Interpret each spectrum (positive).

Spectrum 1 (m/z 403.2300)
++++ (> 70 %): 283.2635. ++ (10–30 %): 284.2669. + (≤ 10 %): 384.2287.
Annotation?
Tentative formulas, best first: C24H35O3S+ (51% of fragment height). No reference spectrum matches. Elutes at 1962 s.

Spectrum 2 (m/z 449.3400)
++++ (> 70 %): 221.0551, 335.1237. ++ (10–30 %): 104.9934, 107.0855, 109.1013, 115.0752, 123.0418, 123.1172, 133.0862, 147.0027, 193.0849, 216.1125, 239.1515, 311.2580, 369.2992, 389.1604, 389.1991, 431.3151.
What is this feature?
Fragments with one fitting formula: 133.0862 C6H13O3+, 123.1172 C9H15+, 115.0752 C6H11O2+, 109.1013 C8H13+, 107.0855 C8H11+. Possible markers: 133.0862 (polyethylene glycol unit). No formula scored well. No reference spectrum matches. Elutes at 1966 s.

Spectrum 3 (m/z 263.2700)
++++ (> 70 %): 132.1384 [C7H18NO+]. + (≤ 10 %): 104.9922.
Which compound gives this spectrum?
Tentative composition C14H35N2O2+. Elutes at 1970 s.

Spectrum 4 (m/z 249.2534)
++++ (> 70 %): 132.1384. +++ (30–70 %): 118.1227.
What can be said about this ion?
Fragments with one fitting formula: 132.1384 C7H18NO+, 118.1227 C6H16NO+. No formula scored well. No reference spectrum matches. Elutes at 1972 s.

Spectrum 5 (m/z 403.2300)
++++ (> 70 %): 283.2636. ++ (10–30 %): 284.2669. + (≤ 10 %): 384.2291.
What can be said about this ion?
Tentative formulas, best first: C24H35O3S+ (51% of fragment height). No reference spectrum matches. Elutes at 1978 s.

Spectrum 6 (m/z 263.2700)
++++ (> 70 %): 132.1384 [C7H18NO+]. + (≤ 10 %): 104.9922.
Best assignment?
Tentative composition C14H35N2O2+. Elutes at 1983 s.

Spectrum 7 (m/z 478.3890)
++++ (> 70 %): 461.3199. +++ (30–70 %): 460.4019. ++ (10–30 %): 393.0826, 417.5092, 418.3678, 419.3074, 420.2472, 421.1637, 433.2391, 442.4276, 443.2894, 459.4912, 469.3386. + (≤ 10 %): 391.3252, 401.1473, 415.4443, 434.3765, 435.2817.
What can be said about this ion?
Tentative composition C29H52NO4+. Much of the strong signal is not assigned to this ion. Elutes at 1987 s.

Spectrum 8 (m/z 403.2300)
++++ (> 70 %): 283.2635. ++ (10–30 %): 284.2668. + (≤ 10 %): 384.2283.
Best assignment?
Tentative formulas, best first: C24H35O3S+ (52% of fragment height). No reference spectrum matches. Elutes at 1991 s.

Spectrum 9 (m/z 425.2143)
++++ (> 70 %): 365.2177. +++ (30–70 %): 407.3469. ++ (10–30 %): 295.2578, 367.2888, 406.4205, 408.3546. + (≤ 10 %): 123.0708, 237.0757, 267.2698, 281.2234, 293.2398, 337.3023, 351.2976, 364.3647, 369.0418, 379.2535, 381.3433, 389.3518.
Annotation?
Tentative composition C20H34NaO8+. Elutes at 1994 s.

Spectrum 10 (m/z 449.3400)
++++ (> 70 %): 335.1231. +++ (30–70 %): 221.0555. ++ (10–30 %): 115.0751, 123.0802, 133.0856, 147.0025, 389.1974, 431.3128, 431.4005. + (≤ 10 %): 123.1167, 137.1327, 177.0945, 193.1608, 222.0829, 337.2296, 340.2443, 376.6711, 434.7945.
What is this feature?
Fragments with one fitting formula: 137.1327 C10H17+, 123.1167 C9H15+, 123.0802 C8H11O+, 115.0751 C6H11O2+. No formula scored well. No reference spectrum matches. Elutes at 1994 s.

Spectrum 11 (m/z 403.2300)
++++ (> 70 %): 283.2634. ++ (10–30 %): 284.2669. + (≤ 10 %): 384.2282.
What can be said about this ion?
Tentative formulas, best first: C24H35O3S+ (51% of fragment height). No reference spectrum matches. Elutes at 2001 s.

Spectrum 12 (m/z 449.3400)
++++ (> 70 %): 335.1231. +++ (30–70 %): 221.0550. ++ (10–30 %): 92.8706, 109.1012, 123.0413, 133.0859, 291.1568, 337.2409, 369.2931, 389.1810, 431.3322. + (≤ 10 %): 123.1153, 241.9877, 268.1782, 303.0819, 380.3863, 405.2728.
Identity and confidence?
Fragments with one fitting formula: 133.0859 C6H13O3+, 109.1012 C8H13+. Possible markers: 133.0859 (polyethylene glycol unit). No formula scored well. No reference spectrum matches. Elutes at 2005 s.

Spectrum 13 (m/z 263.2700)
++++ (> 70 %): 132.1384 [C7H18NO+]. + (≤ 10 %): 104.9922.
Identity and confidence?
Tentative composition C14H35N2O2+. Elutes at 2009 s.

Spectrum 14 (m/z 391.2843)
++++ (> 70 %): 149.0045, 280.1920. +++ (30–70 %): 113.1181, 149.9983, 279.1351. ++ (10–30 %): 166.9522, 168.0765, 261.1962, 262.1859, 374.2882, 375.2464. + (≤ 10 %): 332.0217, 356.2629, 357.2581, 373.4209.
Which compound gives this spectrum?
The ion is C24H39O4+. This scan alone may not settle the call. Much of the strong signal is not assigned to this ion. Elutes at 2010 s.

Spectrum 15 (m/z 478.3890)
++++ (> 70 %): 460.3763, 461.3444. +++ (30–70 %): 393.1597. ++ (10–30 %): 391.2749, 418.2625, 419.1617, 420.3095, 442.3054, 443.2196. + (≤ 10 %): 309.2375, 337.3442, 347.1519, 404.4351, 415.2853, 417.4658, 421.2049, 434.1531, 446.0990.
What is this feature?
Tentative composition C29H52NO4+. Elutes at 2013 s.

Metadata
Species: Homo sapiens
Mass spectrometer: LTQ Velos ETD
Sample: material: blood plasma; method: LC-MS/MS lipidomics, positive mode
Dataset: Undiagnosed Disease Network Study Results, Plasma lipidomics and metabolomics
